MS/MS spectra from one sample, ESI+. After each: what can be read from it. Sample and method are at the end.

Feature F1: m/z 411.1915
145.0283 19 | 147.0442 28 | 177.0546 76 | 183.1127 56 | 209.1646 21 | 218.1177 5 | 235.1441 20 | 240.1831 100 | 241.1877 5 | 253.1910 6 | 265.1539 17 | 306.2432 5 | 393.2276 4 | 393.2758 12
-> Likely formula C23H26N2O5 ([M+H]+, ion C23H27N2O5+). Class: Cinnamic acids and derivatives. (p = 0.97). Retention 3.6 min.
Assigned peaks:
- 145.0283 = C9H5O2+
- 147.0442 = C9H7O2+
- 177.0546 = C10H9O3+
- 183.1127 = C9H15N2O2+
- 209.1646 = C12H21N2O+
- 218.1177 = C13H16NO2+ loss of C10H11NO3
- 235.1441 = C13H19N2O2+ loss of C10H8O3
- 265.1539 = C14H21N2O3+ loss of C9H6O2
Candidates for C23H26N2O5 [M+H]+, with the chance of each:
- COc1cc(C=CC(=O)NCCCCNC(=O)C=Cc2ccc(O)cc2)ccc1O: 0.44
- Coumaroyl feruloylputrescine, COc1cc(C=CC(=O)N(CCCCN)C(=O)C=Cc2ccc(O)cc2)ccc1O: 0.04
- other: 0.52

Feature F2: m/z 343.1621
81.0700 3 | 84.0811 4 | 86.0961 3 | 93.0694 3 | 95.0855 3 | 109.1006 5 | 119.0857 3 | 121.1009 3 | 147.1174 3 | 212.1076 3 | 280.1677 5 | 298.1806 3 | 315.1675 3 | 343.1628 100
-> Best ion formula, uncertain: C17H24N2NaO4+. A better scan would help confirm this. (p = 0.84). Retention 3.7 min.
Assigned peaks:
- 81.0700 = C6H9+
- 84.0811 = C5H10N+
- 86.0961 = C5H12N+
- 93.0694 = C7H9+
- 95.0855 = C7H11+
- 109.1006 = C8H13+
- 119.0857 = C9H11+
- 121.1009 = C9H13+
- 147.1174 = C11H15+ loss of C6H9N2NaO4
- 212.1076 = C14H14NO+ loss of C3H10NNaO3
- 315.1675 = C16H24N2NaO3+ loss of CO
- 343.1628 = C17H24N2NaO4+ (precursor)

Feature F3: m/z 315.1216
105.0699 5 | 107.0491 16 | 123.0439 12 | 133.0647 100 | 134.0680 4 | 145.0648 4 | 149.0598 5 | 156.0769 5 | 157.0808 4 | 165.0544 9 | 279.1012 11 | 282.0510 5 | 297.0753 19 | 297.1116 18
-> Tentatively 6-Hydroxyenterolactone, O=C1OCC(Cc2cccc(O)c2)C1Cc1cc(O)ccc1O or a related isomer (C18H18O5, [M+H]+). Class: Furanoid lignans. (p = 0.52). Retention 3.6 min.
Assigned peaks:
- 105.0699 = C8H9+
- 107.0491 = C7H7O+
- 123.0439 = C7H7O2+ loss of C11H12O3
- 133.0647 = C9H9O+ loss of C9H10O4
- 145.0648 = C10H9O+ loss of C8H10O4
- 149.0598 = C9H9O2+ loss of C9H10O3
- 165.0544 = C9H9O3+ loss of C9H10O2
- 279.1012 = C18H15O3+ loss of 2 H2O
- 297.1116 = C18H17O4+ loss of H2O
Candidates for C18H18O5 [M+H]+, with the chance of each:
- 5-Hydroxyenterolactone, O=C1OCC(Cc2cccc(O)c2)C1Cc1cc(O)cc(O)c1: 0.26
- 4'-Hydroxyenterolactone, O=C1OCC(Cc2ccc(O)c(O)c2)C1Cc1cccc(O)c1: 0.10
- 4-Hydroxyenterolactone, O=C1OCC(Cc2cccc(O)c2)C1Cc1ccc(O)c(O)c1: 0.08
- 6'-Hydroxyenterolactone, O=C1OCC(Cc2cc(O)ccc2O)C1Cc1cccc(O)c1: 0.04
- 6-Hydroxyenterolactone, O=C1OCC(Cc2cccc(O)c2)C1Cc1cc(O)ccc1O: 0.04
- other: 0.48

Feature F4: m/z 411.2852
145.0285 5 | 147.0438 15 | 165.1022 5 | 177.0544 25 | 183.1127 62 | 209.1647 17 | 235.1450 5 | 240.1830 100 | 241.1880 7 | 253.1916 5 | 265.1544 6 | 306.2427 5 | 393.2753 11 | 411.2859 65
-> Best ion formula, uncertain: C22H39N2O5+. A better scan would help confirm this. (p = 0.70). Retention 3.6 min.
Assigned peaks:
- 145.0285 = C9H5O2+
- 147.0438 = C9H7O2+
- 165.1022 = C9H13N2O+
- 177.0544 = C10H9O3+
- 183.1127 = C9H15N2O2+
- 209.1647 = C12H21N2O+
- 235.1450 = C13H19N2O2+ loss of C9H20O3
- 253.1916 = C14H25N2O2+ loss of C8H14O3
- 265.1544 = C14H21N2O3+ loss of C8H18O2
- 306.2427 = C19H32NO2+ loss of C3H7NO3
- 393.2753 = C22H37N2O4+ loss of H2O
- 411.2859 = C22H39N2O5+ (precursor)

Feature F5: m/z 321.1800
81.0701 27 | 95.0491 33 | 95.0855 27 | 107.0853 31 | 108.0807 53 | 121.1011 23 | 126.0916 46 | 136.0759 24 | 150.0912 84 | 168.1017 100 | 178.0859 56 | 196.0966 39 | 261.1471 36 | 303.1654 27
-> Likely formula C17H24N2O4 ([M+H]+, ion C17H25N2O4+). A better scan would help confirm this. (p = 0.80). Retention 3.7 min.
Assigned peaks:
- 81.0701 = C6H9+
- 95.0491 = C6H7O+
- 95.0855 = C7H11+
- 107.0853 = C8H11+
- 108.0807 = C7H10N+
- 121.1011 = C9H13+
- 126.0916 = C7H12NO+ loss of C10H13NO3
- 136.0759 = C8H10NO+ loss of C9H15NO3
- 150.0912 = C9H12NO+ loss of C8H13NO3
- 168.1017 = C9H14NO2+ loss of C8H11NO2
- 178.0859 = C10H12NO2+ loss of C7H13NO2
- 196.0966 = C10H14NO3+ loss of C7H11NO
- 261.1471 = C16H21O3+ loss of CH4N2O

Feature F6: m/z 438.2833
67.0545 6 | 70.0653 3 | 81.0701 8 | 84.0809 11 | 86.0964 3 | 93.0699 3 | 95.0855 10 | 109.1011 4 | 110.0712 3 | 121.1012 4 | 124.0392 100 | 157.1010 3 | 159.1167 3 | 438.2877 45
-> Formula candidates: C24H40NO6+ (score 0.61, explains 93%). If C24H40NO6+: peaks explained: 121.1012 C9H13+, 95.0855 C7H11+, 81.0701 C6H9+, 67.0545 C5H7+. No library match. Retention 3.7 min.

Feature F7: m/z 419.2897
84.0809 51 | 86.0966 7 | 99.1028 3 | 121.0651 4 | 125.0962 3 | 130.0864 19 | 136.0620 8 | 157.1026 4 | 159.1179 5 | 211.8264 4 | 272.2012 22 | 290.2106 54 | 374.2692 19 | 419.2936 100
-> Losses from the precursor: CH3NO to 374.2692. Formula candidates: C24H39N2O4+ (score 0.87, explains 77%). Top candidate: [M+H]+ of C24H38N2O4. If C24H39N2O4+: fragment formulas: 374.2692 C23H36NO3+, 290.2106 C18H28NO2+, 272.2012 C18H26NO+, 130.0864 C6H12NO2+, 125.0962 C8H13O+, 121.0651 C8H9O+, 86.0966 C5H12N+, 84.0809 C5H10N+. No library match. Retention 3.6 min.

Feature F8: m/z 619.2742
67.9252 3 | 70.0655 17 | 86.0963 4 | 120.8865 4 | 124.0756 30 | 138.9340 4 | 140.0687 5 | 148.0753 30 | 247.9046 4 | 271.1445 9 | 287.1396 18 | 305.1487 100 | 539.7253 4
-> Likely formula C33H38N4O8 ([M+H]+, ion C33H39N4O8+). Class: Tetrapyrroles and derivatives. A better scan would help confirm this. (p = 0.79). Retention 3.7 min.
Assigned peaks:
- 70.0655 = C4H8N+
- 124.0756 = C7H10NO+
- 148.0753 = C9H10NO+
- 271.1445 = C16H19N2O2+
- 287.1396 = C16H19N2O3+
- 305.1487 = C16H21N2O4+
Candidates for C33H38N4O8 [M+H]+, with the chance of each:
- C=CC1=C(C)C(Cc2[nH]c(C3c4[nH]c(CC5NC(=O)C(C)=C5CCO)c(C)c4C(=O)C3C(=O)O)c(CCC(=O)O)c2C)NC1=O (in silico): 0.14
- other: 0.86

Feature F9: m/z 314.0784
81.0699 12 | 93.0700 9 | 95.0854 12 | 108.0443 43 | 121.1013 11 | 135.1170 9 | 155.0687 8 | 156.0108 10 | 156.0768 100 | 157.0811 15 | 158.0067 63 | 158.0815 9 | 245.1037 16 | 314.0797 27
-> Fragments with one fitting formula: 158.0815 C7H12NO3+, 156.0768 C6H10N3O2+, 135.1170 C10H15+, 121.1013 C9H13+, 108.0443 C6H6NO+, 95.0854 C7H11+, 93.0700 C7H9+, 81.0699 C6H9+. No formula scored well. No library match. Retention 3.7 min.

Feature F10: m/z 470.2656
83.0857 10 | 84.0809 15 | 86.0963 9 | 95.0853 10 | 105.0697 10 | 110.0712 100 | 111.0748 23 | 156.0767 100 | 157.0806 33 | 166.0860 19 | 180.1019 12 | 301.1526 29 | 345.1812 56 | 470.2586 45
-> Fragments with one fitting formula: 156.0767 C6H10N3O2+, 110.0712 C5H8N3+, 105.0697 C8H9+, 95.0853 C7H11+, 86.0963 C5H12N+, 84.0809 C5H10N+, 83.0857 C6H11+. No formula scored well. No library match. Retention 3.7 min.

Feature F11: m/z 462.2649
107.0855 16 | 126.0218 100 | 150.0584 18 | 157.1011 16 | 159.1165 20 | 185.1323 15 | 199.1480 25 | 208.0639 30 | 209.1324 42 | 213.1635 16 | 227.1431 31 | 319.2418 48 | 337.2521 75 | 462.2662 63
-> Best ion formula, uncertain: C26H40NO4S+. (p = 0.64). Retention 3.6 min.
Assigned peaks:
- 107.0855 = C8H11+
- 126.0218 = C2H8NO3S+
- 150.0584 = C5H12NO2S+
- 157.1011 = C12H13+
- 159.1165 = C12H15+
- 185.1323 = C14H17+
- 199.1480 = C15H19+
- 208.0639 = C7H14NO4S+
- 209.1324 = C16H17+
- 213.1635 = C16H21+
- 227.1431 = C16H19O+
- 319.2418 = C24H31+ loss of C2H9NO4S
- 337.2521 = C24H33O+ loss of C2H7NO3S
- 462.2662 = C26H40NO4S+ (precursor)

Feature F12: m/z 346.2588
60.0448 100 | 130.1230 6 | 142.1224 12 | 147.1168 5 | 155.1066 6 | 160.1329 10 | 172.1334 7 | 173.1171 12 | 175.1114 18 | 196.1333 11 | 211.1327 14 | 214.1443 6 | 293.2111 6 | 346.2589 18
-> Best ion formula, uncertain: C18H36NO5+. A better scan would help confirm this. (p = 0.74). Retention 3.6 min.
Assigned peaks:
- 60.0448 = C2H6NO+
- 130.1230 = C7H16NO+
- 142.1224 = C8H16NO+
- 147.1168 = C11H15+ loss of C7H21NO5
- 155.1066 = C9H15O2+ loss of C9H21NO3
- 160.1329 = C8H18NO2+ loss of C10H18O3
- 172.1334 = C9H18NO2+ loss of C9H18O3
- 173.1171 = C9H17O3+ loss of C9H19NO2
- 175.1114 = C12H15O+ loss of C6H21NO4
- 214.1443 = C11H20NO3+ loss of C7H16O2
- 293.2111 = C18H29O3+ loss of 2 H2O + NH3
- 346.2589 = C18H36NO5+ (precursor)

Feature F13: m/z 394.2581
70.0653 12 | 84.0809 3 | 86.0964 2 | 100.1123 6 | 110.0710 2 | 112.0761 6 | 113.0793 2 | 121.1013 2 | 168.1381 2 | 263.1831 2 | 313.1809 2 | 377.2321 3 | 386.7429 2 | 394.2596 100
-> Best ion formula, uncertain: C22H36NO5+. (p = 0.74). Retention 3.6 min.
Assigned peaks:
- 70.0653 = C4H8N+
- 84.0809 = C5H10N+
- 86.0964 = C5H12N+
- 100.1123 = C6H14N+
- 112.0761 = C6H10NO+
- 121.1013 = C9H13+
- 168.1381 = C10H18NO+
- 313.1809 = C20H25O3+ loss of C2H11NO2
- 377.2321 = C22H33O5+ loss of NH3
- 394.2596 = C22H36NO5+ (precursor)

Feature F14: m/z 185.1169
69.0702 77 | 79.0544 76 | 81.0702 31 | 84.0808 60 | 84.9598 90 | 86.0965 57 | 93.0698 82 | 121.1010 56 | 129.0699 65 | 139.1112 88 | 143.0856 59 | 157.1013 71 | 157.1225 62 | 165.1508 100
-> Losses from the precursor: CO to 157.1225, CH2O2 to 139.1112, CH2O2 + H2O to 121.1010. Fragments with one fitting formula: 157.1225 C9H17O2+, 121.1010 C9H13+, 93.0698 C7H9+, 81.0702 C6H9+, 79.0544 C6H7+, 69.0702 C5H9+. No formula scored well. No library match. Retention 3.6 min.

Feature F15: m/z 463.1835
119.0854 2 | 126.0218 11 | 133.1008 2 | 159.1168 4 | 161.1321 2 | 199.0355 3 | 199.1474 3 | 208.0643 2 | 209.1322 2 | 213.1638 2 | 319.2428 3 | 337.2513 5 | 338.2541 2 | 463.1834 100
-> [M+Na]+ of C24H28N2O6, probably Diferuloyl putrescine, COc1cc(C=CC(=O)NCCCCNC(=O)C=Cc2ccc(O)c(OC)c2)ccc1O. Class: Cinnamic acids and derivatives. This ion alone may not settle the call. (p = 0.89). Retention 3.7 min.
Assigned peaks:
- 119.0854 = C9H11+
- 133.1008 = C10H13+
- 159.1168 = C12H15+
- 161.1321 = C12H17+
- 199.1474 = C15H19+
- 209.1322 = C16H17+
- 213.1638 = C16H21+
- 463.1834 = C24H28N2NaO6+ (precursor)

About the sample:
Species: Mus musculus
Mass spectrometer: Q Exactive
Latitude and longitude as deposited: 42.06 N, 87.67 W
Sleep: sleep deprivation
Time: necropsy
Method: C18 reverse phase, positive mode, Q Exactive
Extract: methanol-water (1:1)
Material: stool
Strain: C57BL/6N
Treatment: BBS (control)
Project: ONR Primary - Stool
